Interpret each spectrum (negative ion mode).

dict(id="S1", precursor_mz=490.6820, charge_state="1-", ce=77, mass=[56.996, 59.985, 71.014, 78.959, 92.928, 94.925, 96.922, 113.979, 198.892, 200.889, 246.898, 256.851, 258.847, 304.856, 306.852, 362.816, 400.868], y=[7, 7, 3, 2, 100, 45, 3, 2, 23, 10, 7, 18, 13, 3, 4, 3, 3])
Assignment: Reads as inorganic or metal-containing ion. Elutes at 924 s.

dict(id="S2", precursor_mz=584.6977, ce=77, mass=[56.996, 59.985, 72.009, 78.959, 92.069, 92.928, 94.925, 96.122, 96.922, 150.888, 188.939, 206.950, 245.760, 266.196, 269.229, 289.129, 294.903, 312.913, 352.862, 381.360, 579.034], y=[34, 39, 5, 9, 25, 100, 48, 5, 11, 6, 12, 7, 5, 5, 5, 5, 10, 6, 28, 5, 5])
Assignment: Reads as inorganic or metal-containing ion. Elutes at 925 s.

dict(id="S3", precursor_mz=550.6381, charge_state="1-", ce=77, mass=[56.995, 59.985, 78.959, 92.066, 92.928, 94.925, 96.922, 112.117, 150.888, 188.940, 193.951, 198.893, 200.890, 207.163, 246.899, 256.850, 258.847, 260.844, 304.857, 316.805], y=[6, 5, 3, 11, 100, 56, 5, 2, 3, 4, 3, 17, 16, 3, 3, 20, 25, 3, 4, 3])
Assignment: Reads as inorganic or metal-containing ion. Elutes at 925 s.

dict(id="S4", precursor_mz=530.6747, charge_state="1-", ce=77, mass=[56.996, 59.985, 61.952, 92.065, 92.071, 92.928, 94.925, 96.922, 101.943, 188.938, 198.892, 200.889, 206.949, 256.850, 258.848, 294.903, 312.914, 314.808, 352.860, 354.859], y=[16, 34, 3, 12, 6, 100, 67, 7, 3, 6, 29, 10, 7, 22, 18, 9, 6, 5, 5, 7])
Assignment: Reads as inorganic or metal-containing ion. Elutes at 925 s.

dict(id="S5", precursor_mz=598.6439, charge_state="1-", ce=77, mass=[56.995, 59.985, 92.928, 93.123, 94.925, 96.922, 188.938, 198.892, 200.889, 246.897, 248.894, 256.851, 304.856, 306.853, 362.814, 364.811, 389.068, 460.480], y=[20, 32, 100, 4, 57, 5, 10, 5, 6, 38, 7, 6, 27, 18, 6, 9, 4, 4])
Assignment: Reads as inorganic or metal-containing ion. Elutes at 925 s.

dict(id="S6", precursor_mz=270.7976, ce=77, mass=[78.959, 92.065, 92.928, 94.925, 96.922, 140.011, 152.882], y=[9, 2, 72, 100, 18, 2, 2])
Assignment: Reads as inorganic or metal-containing ion. Elutes at 926 s.

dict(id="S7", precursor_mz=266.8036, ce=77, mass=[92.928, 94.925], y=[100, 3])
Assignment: Reads as inorganic or metal-containing ion. Elutes at 927 s.

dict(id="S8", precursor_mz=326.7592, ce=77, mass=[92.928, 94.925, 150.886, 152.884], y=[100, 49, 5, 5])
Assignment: Reads as inorganic or metal-containing ion. Elutes at 927 s.

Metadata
Mass spectrometer: Thermo Q Exactive Orbitrap
Preparation in this study: Cells quenched with liquid nitrogen, extracted with ice-cold methanol by freeze/thaw cycles, dried and resuspended. ZIC-pHILIC HILIC on Dionex 3000 with Q Exactive Orbitrap, positive/negative polarity switching, full scan.
Run type: pooled QC
Method: MS/MS negative mode
Run details: material: Cultured cells; chromatography: HILIC; SeQuant ZIC-pHILIC (150 x 4.2 mm, 5 um)
Dataset: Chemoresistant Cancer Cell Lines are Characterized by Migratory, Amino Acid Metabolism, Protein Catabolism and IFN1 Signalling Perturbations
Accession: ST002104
